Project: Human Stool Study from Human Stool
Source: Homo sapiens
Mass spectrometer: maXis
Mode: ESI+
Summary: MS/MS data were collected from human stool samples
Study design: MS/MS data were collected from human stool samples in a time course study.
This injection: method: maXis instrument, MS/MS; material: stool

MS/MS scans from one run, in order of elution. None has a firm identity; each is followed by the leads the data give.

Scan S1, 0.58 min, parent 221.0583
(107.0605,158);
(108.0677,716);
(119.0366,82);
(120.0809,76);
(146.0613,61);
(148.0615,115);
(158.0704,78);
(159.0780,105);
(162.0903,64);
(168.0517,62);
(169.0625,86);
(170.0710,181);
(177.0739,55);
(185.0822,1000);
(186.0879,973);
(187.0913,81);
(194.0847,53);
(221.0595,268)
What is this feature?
C10H10ClN4+; most likely C10H9ClN4 as [M+H]+. No structure assigned. A better scan would help confirm this. Estimated probability 0.91.
Peaks:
  221.0595 C10H10ClN4+ (precursor)
  185.0822 C10H9N4+
  170.0710 C10H8N3+
  158.0704 C9H8N3+
  120.0809 C8H10N+
  107.0605 C6H7N2+
Possible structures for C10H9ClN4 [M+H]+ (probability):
  4-N-(6-chloropyridazin-3-yl)benzene-1,4-diamine, Nc1ccc(Nc2ccc(Cl)nn2)cc1, p=0.26
  4-N-(5-chloropyrimidin-2-yl)benzene-1,4-diamine, Nc1ccc(Nc2ncc(Cl)cn2)cc1, p=0.04
  Nc1ccc(Nc2nccc(Cl)n2)cc1 (in silico), p=0.03
  something else, p=0.67

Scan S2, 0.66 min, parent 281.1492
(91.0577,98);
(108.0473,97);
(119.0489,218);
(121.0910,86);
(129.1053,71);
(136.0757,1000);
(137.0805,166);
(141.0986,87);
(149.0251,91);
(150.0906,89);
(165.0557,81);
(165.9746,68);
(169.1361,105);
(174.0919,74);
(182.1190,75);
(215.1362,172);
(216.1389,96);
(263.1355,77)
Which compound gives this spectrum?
C14H21N2O4+; most likely C14H20N2O4 as [M+H]+. No structure assigned. Estimated probability 0.79.
Peaks:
  182.1190 C10H16NO2+
  174.0919 C11H12NO+
  165.0557 C9H9O3+
  150.0906 C9H12NO+
  149.0251 C8H5O3+
  136.0757 C8H10NO+
  119.0489 C8H7O+

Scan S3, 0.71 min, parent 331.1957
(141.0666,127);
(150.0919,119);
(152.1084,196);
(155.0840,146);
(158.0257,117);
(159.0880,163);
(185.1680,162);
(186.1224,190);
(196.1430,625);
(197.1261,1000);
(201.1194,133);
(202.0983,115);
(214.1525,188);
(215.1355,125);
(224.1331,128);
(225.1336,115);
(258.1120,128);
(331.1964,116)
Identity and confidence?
C14H27N4O5+; most likely C14H26N4O5 as [M+H]+. No structure assigned. A better scan would help confirm this. Estimated probability 0.78.
Peaks:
  331.1964 C14H27N4O5+ (precursor)
  225.1336 C10H17N4O2+
  202.0983 C11H12N3O+
  197.1261 C5H17N4O4+
  196.1430 C10H18N3O+
  186.1224 C8H16N3O2+
  159.0880 C5H11N4O2+
  155.0840 C12H11+
  152.1084 C9H14NO+
  150.0919 C9H12NO+
  141.0666 C6H9N2O2+
Possible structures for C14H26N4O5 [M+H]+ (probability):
  Gln-Leu-Ala, CC(C)CC(NC(=O)C(N)CCC(N)=O)C(=O)NC(C)C(=O)O, p=0.32
  Gln-Ile-Ala, CCC(C)C(NC(=O)C(N)CCC(N)=O)C(=O)NC(C)C(=O)O, p=0.08
  something else, p=0.60

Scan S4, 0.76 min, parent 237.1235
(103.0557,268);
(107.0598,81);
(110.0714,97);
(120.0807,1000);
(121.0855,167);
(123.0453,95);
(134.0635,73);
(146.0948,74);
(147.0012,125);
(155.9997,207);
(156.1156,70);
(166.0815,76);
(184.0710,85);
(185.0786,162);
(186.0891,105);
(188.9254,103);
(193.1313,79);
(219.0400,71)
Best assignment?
C12H17N2O3+; most likely C12H16N2O3 as [M+H]+. No structure assigned. Estimated probability 0.76.
Peaks:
  193.1313 C11H17N2O+
  146.0948 C10H12N+
  123.0453 C7H7O2+
  120.0807 C8H10N+
  107.0598 C6H7N2+
  103.0557 C8H7+
Possible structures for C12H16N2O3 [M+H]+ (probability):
  beta-Ala-Phe, NCCC(=O)NC(Cc1ccccc1)C(=O)O, p=0.11
  2-(ethylcarbamoylamino)-3-phenylpropanoic acid, CCNC(=O)NC(Cc1ccccc1)C(=O)O, p=0.04
  something else, p=0.85

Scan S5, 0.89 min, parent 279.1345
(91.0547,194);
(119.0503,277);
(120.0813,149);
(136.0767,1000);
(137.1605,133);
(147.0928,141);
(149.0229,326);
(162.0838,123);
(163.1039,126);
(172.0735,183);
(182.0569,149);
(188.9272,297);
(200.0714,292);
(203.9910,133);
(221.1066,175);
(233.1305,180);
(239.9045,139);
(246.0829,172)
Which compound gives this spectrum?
C14H19N2O4+; most likely C14H18N2O4 as [M+H]+. No structure assigned. A better scan would help confirm this. Estimated probability 0.72.
Peaks:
  233.1305 C13H17N2O2+
  200.0714 C12H10NO2+
  149.0229 C8H5O3+
  147.0928 C9H11N2+
  136.0767 C8H10NO+
  120.0813 C8H10N+
  119.0503 C8H7O+
  91.0547 C7H7+

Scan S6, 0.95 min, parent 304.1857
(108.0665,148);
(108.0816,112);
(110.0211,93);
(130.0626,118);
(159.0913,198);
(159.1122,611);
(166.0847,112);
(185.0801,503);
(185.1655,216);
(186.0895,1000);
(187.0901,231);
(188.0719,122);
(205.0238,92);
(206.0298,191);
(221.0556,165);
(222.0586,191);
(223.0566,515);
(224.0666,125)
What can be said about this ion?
Low-mass fragments fit 108.0816 C7H10N+.

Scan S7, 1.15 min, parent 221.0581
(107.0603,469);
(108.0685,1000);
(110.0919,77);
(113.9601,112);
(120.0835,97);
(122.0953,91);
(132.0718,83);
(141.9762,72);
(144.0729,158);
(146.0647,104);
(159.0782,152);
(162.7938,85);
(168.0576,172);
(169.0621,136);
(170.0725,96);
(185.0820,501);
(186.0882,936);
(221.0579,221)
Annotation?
C10H10ClN4+; most likely C10H9ClN4 as [M+H]+. No structure assigned. Estimated probability 0.74.
Peaks:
  185.0820 C10H9N4+
  170.0725 C10H8N3+
  107.0603 C6H7N2+
Possible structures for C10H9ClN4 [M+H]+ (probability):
  4-N-(6-chloropyridazin-3-yl)benzene-1,4-diamine, Nc1ccc(Nc2ccc(Cl)nn2)cc1, p=0.22
  something else, p=0.78

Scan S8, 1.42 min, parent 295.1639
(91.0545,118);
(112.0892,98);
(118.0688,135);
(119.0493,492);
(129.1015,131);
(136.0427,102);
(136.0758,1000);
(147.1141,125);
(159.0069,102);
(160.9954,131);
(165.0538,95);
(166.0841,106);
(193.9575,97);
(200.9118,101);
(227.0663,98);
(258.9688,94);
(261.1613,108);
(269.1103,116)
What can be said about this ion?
Tentative composition C15H23N2O4+. Estimated probability 0.56.
Peaks:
  165.0538 C9H9O3+
  147.1141 C6H15N2O2+
  136.0758 C8H10NO+
  129.1015 C6H13N2O+
  119.0493 C8H7O+
  91.0545 C7H7+
Possible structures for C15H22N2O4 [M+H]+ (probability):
  CCCC(C)NC(=O)NC(Cc1ccc(O)cc1)C(=O)O, p=0.14
  3-(4-hydroxyphenyl)-2-(pentylcarbamoylamino)propanoic acid, CCCCCNC(=O)NC(Cc1ccc(O)cc1)C(=O)O, p=0.06
  CCC(CC)NC(=O)NC(Cc1ccc(O)cc1)C(=O)O, p=0.04
  something else, p=0.76

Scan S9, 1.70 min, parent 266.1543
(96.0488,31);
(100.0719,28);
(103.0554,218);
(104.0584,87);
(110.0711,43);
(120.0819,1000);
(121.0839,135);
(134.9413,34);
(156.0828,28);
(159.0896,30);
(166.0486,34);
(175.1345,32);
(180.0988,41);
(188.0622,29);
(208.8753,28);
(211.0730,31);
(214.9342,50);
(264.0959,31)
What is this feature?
C18H20NO+; most likely C18H19NO as [M+H]+. No structure assigned. A better scan would help confirm this. Estimated probability 0.73.
Peaks:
  120.0819 C8H10N+
  103.0554 C8H7+

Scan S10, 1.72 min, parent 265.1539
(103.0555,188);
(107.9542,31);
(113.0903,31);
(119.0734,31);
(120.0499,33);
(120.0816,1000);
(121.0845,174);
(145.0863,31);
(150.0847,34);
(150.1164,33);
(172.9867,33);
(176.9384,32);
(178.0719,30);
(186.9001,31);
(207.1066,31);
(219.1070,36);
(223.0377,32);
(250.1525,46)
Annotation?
Tentatively Phenylalanylvaline, CC(C)C(NC(=O)C(N)Cc1ccccc1)C(=O)O or a related isomer (C14H20N2O3, [M+H]+). Estimated probability 0.63.
Peaks:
  120.0816 C8H10N+
  103.0555 C8H7+
Possible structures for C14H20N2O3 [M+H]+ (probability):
  Phenylalanylvaline, CC(C)C(NC(=O)C(N)Cc1ccccc1)C(=O)O, p=0.63
  something else, p=0.37

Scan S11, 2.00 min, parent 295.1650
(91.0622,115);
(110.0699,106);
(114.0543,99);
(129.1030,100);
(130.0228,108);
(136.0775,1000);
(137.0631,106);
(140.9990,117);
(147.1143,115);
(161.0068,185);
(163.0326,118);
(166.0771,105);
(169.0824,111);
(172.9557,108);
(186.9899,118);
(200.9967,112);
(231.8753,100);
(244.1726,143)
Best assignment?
Tentative composition C15H23N2O4+. Estimated probability 0.53.
Peaks:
  147.1143 C6H15N2O2+
  136.0775 C8H10NO+
  129.1030 C6H13N2O+
  114.0543 C5H8NO2+

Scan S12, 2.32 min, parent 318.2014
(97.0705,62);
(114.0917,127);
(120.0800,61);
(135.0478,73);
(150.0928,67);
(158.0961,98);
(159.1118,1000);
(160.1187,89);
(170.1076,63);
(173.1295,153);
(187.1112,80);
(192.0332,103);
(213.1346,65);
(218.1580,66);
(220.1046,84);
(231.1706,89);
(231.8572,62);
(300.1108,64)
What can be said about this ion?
Tentative composition C14H28N3O5+. A better scan would help confirm this. Estimated probability 0.86.
Peaks:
  231.1706 C11H23N2O3+
  187.1112 C13H15O+
  173.1295 C8H17N2O2+
  159.1118 C7H15N2O2+
  158.0961 C11H12N+
  150.0928 C9H12NO+
  120.0800 C8H10N+
  114.0917 C6H12NO+
Possible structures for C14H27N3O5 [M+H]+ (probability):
  Ser-Val-Leu, CC(C)CC(NC(=O)C(NC(=O)C(N)CO)C(C)C)C(=O)O, p=0.12
  Ser-Val-Ile, CCC(C)C(NC(=O)C(NC(=O)C(N)CO)C(C)C)C(=O)O, p=0.10
  CC(C)CC(NC(=O)C(NC(=O)C(O)CN)C(C)C)C(=O)O, p=0.03
  something else, p=0.75

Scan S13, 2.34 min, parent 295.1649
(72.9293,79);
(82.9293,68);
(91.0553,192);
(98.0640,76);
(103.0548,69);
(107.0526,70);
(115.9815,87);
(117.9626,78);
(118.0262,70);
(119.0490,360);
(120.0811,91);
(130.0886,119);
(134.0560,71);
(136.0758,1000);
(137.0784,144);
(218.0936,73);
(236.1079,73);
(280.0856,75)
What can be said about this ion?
C15H23N2O4+; most likely C15H22N2O4 as [M+H]+. No structure assigned. Estimated probability 0.82.
Peaks:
  136.0758 C8H10NO+
  120.0811 C8H10N+
  119.0490 C8H7O+
  103.0548 C8H7+
  91.0553 C7H7+

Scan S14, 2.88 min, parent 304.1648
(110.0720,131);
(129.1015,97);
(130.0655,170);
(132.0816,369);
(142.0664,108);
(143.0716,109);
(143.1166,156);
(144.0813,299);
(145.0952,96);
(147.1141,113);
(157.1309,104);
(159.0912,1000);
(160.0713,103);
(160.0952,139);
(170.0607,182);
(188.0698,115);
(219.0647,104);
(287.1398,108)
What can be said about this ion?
Tentative composition C16H22N3O3+. Estimated probability 0.58.
Peaks:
  287.1398 C16H19N2O3+
  188.0698 C11H10NO2+
  170.0607 C11H8NO+
  160.0713 C5H10N3O3+
  159.0912 C10H11N2+
  147.1141 C6H15N2O2+
  144.0813 C10H10N+
  143.1166 C7H15N2O+
  143.0716 C7H11O3+
  142.0664 C10H8N+
  132.0816 C9H10N+
  130.0655 C9H8N+
  129.1015 C6H13N2O+
  110.0720 C5H8N3+
Possible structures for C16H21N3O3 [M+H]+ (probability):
  tryptophylvaline, CC(C)C(NC(=O)C(N)Cc1c[nH]c2ccccc12)C(=O)O, p=0.30
  2-(2-aminopentanoylamino)-3-(1H-indol-3-yl)propanoic acid, CCCC(N)C(=O)NC(Cc1c[nH]c2ccccc12)C(=O)O, p=0.04
  something else, p=0.66

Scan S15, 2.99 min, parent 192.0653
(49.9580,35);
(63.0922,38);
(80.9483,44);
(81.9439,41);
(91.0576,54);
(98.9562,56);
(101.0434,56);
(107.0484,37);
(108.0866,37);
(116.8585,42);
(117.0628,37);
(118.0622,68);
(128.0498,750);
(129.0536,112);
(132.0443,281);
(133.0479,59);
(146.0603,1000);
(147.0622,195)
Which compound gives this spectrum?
Likely (2-oxo-2,3-dihydro-1H-indol-3-yl)acetic acid, O=C(O)CC1C(O)=Nc2ccccc21 (C10H9NO3, [M+H]+). Likely class: Indoles and derivatives. A better scan would help confirm this. Estimated probability 0.82.
Peaks:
  146.0603 C9H8NO+
  132.0443 C8H6NO+
  128.0498 C9H6N+
Possible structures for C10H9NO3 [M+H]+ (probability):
  (2-oxo-2,3-dihydro-1H-indol-3-yl)acetic acid, O=C(O)CC1C(O)=Nc2ccccc21, p=0.82
  something else, p=0.18

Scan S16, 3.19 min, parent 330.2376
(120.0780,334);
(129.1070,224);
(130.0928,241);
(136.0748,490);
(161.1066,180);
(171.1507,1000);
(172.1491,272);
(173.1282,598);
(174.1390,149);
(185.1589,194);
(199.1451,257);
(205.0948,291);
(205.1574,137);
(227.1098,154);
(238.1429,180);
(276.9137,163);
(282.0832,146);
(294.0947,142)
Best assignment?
Tentative composition C16H32N3O4+. A better scan would help confirm this. Estimated probability 0.74.
Peaks:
  238.1429 C13H20NO3+
  205.1574 C14H21O+
  199.1451 C10H19N2O2+
  173.1282 C8H17N2O2+
  171.1507 C9H19N2O+
  161.1066 C10H13N2+
  136.0748 C8H10NO+
Possible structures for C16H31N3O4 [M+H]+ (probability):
  Val-Val-Ile, CCC(C)C(NC(=O)C(NC(=O)C(N)C(C)C)C(C)C)C(=O)O, p=0.14
  something else, p=0.86

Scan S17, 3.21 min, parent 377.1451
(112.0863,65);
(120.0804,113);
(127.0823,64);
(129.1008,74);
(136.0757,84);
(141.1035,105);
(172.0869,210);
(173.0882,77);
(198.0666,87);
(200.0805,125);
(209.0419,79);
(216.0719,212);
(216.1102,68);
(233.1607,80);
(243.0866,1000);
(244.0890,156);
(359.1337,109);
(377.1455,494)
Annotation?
Likely Riboflavin, Cc1cc2nc3c(=O)[nH]c(=O)nc-3n(CC(O)C(O)C(O)CO)c2cc1C (C17H20N4O6, [M+H]+). Likely class: Pteridines and derivatives. Estimated probability 0.74.
Peaks:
  377.1455 C17H21N4O6+ (precursor)
  359.1337 C17H19N4O5+
  200.0805 C11H10N3O+
  198.0666 C11H8N3O+
  172.0869 C10H10N3+
  141.1035 C7H13N2O+
  136.0757 C8H10NO+
  129.1008 C6H13N2O+
  120.0804 C8H10N+
  112.0863 C5H10N3+
Possible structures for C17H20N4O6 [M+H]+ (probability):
  Riboflavin, Cc1cc2nc3c(=O)[nH]c(=O)nc-3n(CC(O)C(O)C(O)CO)c2cc1C, p=0.74
  Cc1cc2nc(-c3nnco3)c(=O)n(CC(O)C(O)C(O)CO)c2cc1C, p=0.06
  Cc1cc2nc3[nH]c(=O)n(CC(O)C(O)C(O)CO)c(=O)c3nc2cc1C, p=0.06
  Cc1cccc2c1nc1c(=O)n(C)c(=O)nc-1n2CC(O)C(O)C(O)CO, p=0.04
  something else, p=0.10

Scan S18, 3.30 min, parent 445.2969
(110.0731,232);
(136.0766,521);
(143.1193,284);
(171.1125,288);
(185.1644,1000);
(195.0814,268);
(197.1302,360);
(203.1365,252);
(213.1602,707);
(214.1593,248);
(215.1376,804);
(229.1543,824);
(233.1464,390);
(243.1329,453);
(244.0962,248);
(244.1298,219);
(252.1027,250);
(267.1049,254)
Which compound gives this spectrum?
C21H41N4O6+; most likely C21H40N4O6 as [M+H]+. No structure assigned. A better scan would help confirm this. Estimated probability 0.70.
Peaks:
  244.1298 C10H18N3O4+
  244.0962 C14H14NO3+
  229.1543 C11H21N2O3+
  215.1376 C10H19N2O3+
  214.1593 C15H20N+
  213.1602 C11H21N2O2+
  197.1302 C10H17N2O2+
  195.0814 C14H11O+
  185.1644 C10H21N2O+
  171.1125 C8H15N2O2+
  143.1193 C7H15N2O+
  136.0766 C8H10NO+

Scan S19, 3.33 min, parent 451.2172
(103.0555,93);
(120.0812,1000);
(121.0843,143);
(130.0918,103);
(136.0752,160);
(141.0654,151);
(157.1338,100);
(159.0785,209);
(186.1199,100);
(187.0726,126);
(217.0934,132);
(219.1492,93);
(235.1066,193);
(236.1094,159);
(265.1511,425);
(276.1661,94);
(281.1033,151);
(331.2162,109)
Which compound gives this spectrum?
Tentative composition C21H31N4O7+. Estimated probability 0.54.
Peaks:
  331.2162 C18H27N4O2+
  281.1033 C14H17O6+
  265.1511 C9H21N4O5+
  236.1094 C16H14NO+
  235.1066 C12H15N2O3+
  219.1492 C13H19N2O+
  217.0934 C7H13N4O4+
  187.0726 C7H11N2O4+
  157.1338 C8H17N2O+
  141.0654 C6H9N2O2+
  136.0752 C8H10NO+
  120.0812 C8H10N+
  103.0555 C8H7+

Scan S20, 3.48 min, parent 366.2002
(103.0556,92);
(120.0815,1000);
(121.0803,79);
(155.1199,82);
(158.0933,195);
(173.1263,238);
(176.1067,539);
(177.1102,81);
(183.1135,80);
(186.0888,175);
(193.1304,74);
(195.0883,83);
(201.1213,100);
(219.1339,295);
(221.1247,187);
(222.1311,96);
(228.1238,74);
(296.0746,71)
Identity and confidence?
Tentative composition C18H28N3O5+. Estimated probability 0.56.
Peaks:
  228.1238 C11H18NO4+
  222.1311 C9H20NO5+
  219.1339 C9H19N2O4+
  201.1213 C9H17N2O3+
  183.1135 C9H15N2O2+
  176.1067 C11H14NO+
  158.0933 C6H12N3O2+
  120.0815 C8H10N+
  103.0556 C8H7+
Possible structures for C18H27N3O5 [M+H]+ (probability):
  Phe-Ser-Ile, CCC(C)C(NC(=O)C(CO)NC(=O)C(N)Cc1ccccc1)C(=O)O, p=0.14
  Phe-Thr-Val, CC(C)C(NC(=O)C(NC(=O)C(N)Cc1ccccc1)C(C)O)C(=O)O, p=0.04
  Phe-Ser-Leu, CC(C)CC(NC(=O)C(CO)NC(=O)C(N)Cc1ccccc1)C(=O)O, p=0.04
  something else, p=0.78

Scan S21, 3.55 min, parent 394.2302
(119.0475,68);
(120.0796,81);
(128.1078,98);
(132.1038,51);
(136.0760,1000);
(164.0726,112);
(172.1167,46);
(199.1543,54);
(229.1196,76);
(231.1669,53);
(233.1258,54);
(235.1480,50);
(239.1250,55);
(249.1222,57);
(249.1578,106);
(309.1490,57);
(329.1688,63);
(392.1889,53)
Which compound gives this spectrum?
C20H32N3O5+; most likely C20H31N3O5 as [M+H]+. No structure assigned. A better scan would help confirm this. Estimated probability 0.87.
Peaks:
  249.1578 C14H21N2O2+
  249.1222 C13H17N2O3+
  235.1480 C18H19+
  229.1196 C10H17N2O4+
  164.0726 C9H10NO2+
  136.0760 C8H10NO+
  132.1038 C6H14NO2+
  128.1078 C7H14NO+
  120.0796 C8H10N+
Possible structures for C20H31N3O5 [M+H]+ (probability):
  Tyr-Val-Leu, CC(C)CC(NC(=O)C(NC(=O)C(N)Cc1ccc(O)cc1)C(C)C)C(=O)O, p=0.05
  Val-Tyr-Ile, CCC(C)C(NC(=O)C(Cc1ccc(O)cc1)NC(=O)C(N)C(C)C)C(=O)O, p=0.04
  Val-Tyr-Leu, CC(C)CC(NC(=O)C(Cc1ccc(O)cc1)NC(=O)C(N)C(C)C)C(=O)O, p=0.04
  Tyr-Leu-Val, CC(C)CC(NC(=O)C(N)Cc1ccc(O)cc1)C(=O)NC(C(=O)O)C(C)C, p=0.03
  Tyr-Val-Ile, CCC(C)C(NC(=O)C(NC(=O)C(N)Cc1ccc(O)cc1)C(C)C)C(=O)O, p=0.03
  something else, p=0.81

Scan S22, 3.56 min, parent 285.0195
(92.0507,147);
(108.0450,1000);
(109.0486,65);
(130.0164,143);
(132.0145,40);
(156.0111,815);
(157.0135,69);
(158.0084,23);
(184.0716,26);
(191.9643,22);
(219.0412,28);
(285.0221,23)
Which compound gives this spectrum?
Likely Sulfachloropyridazine, Nc1ccc(S(=O)(=O)Nc2ccc(Cl)nn2)cc1 (C10H9ClN4O2S, [M+H]+). Estimated probability 0.88.
Peaks:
  285.0221 C10H10ClN4O2S+ (precursor)
  156.0111 C6H6NO2S+
  130.0164 C4H5ClN3+
  108.0450 C6H6NO+
  92.0507 C6H6N+
Possible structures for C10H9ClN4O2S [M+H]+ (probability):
  Sulfachloropyridazine, Nc1ccc(S(=O)(=O)Nc2ccc(Cl)nn2)cc1, p=0.88
  Sulfaclozine, Nc1ccc(S(=O)(=O)Nc2cncc(Cl)n2)cc1, p=0.04
  something else, p=0.08

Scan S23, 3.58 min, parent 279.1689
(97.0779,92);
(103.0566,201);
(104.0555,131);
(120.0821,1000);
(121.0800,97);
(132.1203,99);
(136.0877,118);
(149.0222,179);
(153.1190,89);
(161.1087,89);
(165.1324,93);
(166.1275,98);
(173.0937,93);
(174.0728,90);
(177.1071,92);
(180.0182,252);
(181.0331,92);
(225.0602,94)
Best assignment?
C15H23N2O3+; most likely C15H22N2O3 as [M+H]+. No structure assigned. A better scan would help confirm this. Estimated probability 0.76.
Peaks:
  173.0937 C7H13N2O3+
  161.1087 C10H13N2+
  149.0222 C8H5O3+
  120.0821 C8H10N+
  97.0779 C5H9N2+

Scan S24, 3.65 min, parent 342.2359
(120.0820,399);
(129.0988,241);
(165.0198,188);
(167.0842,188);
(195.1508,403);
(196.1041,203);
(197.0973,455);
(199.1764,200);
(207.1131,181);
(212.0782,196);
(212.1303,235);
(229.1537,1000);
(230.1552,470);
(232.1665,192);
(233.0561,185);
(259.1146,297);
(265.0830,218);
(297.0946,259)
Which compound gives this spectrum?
Ion formula C17H32N3O4+; adduct and structure open. A better scan would help confirm this.

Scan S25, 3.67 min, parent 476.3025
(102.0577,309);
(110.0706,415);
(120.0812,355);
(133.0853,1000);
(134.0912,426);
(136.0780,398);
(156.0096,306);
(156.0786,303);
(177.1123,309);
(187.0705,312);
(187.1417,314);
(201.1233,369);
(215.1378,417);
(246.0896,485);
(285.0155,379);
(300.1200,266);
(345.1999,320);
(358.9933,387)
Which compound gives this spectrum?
Tentative composition C20H46NO11+. A better scan would help confirm this. Much of the strong signal is not assigned to this ion.
